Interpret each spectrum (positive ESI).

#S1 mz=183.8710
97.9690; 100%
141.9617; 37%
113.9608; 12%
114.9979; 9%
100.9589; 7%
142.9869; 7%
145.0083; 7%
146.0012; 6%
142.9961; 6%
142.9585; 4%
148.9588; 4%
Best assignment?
Likely inorganic or metal-containing ion. Estimated probability 0.80. Retention time: 1.9 min.

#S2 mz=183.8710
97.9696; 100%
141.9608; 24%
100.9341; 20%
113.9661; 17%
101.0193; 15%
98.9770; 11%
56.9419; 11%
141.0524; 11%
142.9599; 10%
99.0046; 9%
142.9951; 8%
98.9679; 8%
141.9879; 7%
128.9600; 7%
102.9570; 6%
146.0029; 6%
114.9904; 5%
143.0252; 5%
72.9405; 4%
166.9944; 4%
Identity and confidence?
Likely inorganic or metal-containing ion. Estimated probability 0.80. Retention time: 1.9 min.

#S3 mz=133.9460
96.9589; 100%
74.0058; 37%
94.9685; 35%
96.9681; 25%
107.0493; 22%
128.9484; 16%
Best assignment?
Likely inorganic or metal-containing ion. Estimated probability 0.80. Retention time: 2.0 min.

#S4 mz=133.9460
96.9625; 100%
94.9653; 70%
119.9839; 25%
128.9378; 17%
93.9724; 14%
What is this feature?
Likely inorganic or metal-containing ion. Estimated probability 0.65. Retention time: 2.0 min.

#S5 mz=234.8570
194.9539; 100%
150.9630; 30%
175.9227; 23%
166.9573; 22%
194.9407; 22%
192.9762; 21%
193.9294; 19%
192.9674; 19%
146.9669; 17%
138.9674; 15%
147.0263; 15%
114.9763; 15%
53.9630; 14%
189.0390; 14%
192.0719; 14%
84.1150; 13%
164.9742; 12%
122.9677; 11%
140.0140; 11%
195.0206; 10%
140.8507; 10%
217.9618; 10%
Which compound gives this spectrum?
Likely inorganic or metal-containing ion. Estimated probability 0.65. Retention time: 2.0 min.

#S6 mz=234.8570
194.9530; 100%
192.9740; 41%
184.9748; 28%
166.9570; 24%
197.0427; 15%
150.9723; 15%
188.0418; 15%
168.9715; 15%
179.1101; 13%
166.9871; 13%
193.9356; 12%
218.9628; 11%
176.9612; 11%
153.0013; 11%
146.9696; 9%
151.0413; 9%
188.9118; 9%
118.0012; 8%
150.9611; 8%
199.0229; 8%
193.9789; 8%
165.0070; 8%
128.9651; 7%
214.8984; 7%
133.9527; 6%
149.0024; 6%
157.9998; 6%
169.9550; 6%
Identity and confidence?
Likely inorganic or metal-containing ion. Estimated probability 0.65. Retention time: 2.0 min.

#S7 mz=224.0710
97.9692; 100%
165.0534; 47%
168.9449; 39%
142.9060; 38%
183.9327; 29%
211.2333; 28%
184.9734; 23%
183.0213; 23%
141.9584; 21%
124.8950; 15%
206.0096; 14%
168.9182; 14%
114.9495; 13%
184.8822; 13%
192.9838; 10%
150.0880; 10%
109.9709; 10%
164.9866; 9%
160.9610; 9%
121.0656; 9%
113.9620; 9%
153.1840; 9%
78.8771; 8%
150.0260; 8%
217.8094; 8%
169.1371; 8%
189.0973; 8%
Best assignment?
Likely inorganic or metal-containing ion. A better scan would help confirm this. Estimated probability 0.75. Retention time: 2.0 min.

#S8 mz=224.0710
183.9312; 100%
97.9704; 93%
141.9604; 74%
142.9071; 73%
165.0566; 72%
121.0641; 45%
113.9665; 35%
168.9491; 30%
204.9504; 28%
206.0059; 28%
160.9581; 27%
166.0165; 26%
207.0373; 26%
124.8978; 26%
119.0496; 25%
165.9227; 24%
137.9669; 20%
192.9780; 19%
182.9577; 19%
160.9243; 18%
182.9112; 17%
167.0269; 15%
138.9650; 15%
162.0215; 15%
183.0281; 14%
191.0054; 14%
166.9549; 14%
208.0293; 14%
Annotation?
Likely inorganic or metal-containing ion. A better scan would help confirm this. Estimated probability 0.75. Retention time: 2.0 min.

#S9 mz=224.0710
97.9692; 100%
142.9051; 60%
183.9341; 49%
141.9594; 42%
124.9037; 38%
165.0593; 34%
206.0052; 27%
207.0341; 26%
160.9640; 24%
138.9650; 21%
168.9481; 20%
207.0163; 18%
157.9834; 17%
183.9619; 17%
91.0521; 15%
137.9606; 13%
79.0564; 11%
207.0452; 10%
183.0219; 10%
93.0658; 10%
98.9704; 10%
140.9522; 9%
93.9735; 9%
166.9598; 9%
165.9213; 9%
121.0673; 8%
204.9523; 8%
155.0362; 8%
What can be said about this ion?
Likely inorganic or metal-containing ion. A better scan would help confirm this. Estimated probability 0.75. Retention time: 2.0 min.

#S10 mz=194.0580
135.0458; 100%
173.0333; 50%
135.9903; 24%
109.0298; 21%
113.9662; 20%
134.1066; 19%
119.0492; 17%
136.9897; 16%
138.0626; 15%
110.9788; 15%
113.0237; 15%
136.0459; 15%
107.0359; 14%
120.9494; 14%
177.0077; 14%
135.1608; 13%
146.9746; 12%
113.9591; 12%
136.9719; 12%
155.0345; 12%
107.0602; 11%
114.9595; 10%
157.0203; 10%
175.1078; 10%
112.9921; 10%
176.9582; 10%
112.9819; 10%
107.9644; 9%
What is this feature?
Small ions: 155.0345 C7H7O4+, 113.0237 C5H5O3+. Retention time: 2.1 min.

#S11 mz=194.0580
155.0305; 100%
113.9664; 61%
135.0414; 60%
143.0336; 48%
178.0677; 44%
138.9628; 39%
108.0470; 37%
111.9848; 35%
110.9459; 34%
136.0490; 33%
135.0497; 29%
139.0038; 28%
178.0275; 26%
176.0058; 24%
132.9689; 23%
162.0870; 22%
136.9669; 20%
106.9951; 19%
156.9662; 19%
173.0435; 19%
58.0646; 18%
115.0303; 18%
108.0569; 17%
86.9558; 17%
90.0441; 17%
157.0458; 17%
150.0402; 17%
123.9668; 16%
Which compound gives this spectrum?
Neutral losses: C3H2O3 to 108.0569. Small ions: 58.0646 C3H8N+. Retention time: 2.1 min.

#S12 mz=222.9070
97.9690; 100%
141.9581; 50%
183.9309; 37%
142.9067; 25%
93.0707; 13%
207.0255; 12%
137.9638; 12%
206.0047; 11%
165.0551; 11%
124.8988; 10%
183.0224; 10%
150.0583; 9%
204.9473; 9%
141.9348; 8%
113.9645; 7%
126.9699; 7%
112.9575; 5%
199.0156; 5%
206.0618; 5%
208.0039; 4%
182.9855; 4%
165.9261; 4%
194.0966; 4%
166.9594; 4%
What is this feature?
Likely inorganic or metal-containing ion. Estimated probability 0.80. Retention time: 2.1 min.

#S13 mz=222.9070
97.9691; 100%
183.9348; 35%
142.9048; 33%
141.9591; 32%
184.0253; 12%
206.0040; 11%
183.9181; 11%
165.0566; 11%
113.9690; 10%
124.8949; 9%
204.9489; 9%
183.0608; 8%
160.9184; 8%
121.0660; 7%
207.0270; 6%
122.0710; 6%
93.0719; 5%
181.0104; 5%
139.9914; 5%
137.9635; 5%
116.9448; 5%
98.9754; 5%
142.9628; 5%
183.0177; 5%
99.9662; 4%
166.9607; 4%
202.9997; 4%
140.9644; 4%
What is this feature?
Likely inorganic or metal-containing ion. Estimated probability 0.80. Retention time: 2.2 min.

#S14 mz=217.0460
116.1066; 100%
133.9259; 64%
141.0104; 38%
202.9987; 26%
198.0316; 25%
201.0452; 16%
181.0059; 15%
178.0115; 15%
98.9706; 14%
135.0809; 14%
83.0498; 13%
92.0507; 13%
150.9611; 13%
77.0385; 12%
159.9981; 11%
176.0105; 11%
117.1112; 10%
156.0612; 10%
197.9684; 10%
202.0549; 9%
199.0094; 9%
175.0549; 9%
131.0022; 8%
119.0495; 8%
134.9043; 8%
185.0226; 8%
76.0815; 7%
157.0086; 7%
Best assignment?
Small ions: 83.0498 C5H7O+, 77.0385 C6H5+. Retention time: 2.2 min.

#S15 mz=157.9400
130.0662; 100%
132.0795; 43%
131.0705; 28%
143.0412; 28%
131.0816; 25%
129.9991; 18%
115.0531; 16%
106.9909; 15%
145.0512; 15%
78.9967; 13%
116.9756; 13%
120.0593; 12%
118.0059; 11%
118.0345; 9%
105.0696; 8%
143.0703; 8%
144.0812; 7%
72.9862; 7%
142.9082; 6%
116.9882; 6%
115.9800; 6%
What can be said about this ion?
Unassigned. Retention time: 2.2 min.

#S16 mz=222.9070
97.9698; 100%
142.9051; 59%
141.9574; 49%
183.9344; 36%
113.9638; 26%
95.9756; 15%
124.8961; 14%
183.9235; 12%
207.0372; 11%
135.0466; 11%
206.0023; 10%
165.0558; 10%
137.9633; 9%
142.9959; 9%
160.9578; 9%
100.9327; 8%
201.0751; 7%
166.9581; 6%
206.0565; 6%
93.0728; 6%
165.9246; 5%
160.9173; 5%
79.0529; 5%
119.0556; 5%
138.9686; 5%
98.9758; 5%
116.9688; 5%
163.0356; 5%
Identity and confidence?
Likely inorganic or metal-containing ion. Estimated probability 0.80. Retention time: 2.2 min.

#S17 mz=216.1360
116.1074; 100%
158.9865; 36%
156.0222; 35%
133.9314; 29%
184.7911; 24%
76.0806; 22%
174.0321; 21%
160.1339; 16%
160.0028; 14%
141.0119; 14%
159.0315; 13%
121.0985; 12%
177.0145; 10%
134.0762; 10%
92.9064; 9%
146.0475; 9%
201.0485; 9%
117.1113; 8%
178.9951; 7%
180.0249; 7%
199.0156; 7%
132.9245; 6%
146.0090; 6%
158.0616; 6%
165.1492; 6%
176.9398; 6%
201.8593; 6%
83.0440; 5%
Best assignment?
Small ions: 160.1339 C8H18NO2+, 116.1074 C6H14NO+. Retention time: 2.2 min.

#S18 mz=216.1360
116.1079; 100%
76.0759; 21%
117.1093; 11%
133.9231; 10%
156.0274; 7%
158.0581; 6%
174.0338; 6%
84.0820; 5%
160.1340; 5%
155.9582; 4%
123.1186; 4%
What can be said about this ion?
Small ions: 116.1079 C6H14NO+, 76.0759 C3H10NO+. Retention time: 2.2 min.

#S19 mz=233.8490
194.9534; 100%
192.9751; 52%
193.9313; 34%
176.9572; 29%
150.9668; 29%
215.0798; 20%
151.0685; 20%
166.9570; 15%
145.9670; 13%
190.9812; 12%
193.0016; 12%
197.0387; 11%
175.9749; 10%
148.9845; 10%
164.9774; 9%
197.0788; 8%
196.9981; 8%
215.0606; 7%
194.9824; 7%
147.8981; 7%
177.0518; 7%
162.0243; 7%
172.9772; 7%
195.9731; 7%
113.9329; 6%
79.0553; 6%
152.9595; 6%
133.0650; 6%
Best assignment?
Ion formula probably C4BrCl2NNa+. Some main peaks are unassigned, so the spectrum may be mixed. Retention time: 2.2 min.

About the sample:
Organism: Lecanicillium psalliotae
Acquired on: Xevo TQ MS
Strain: H35
Medium: brown rice
Project: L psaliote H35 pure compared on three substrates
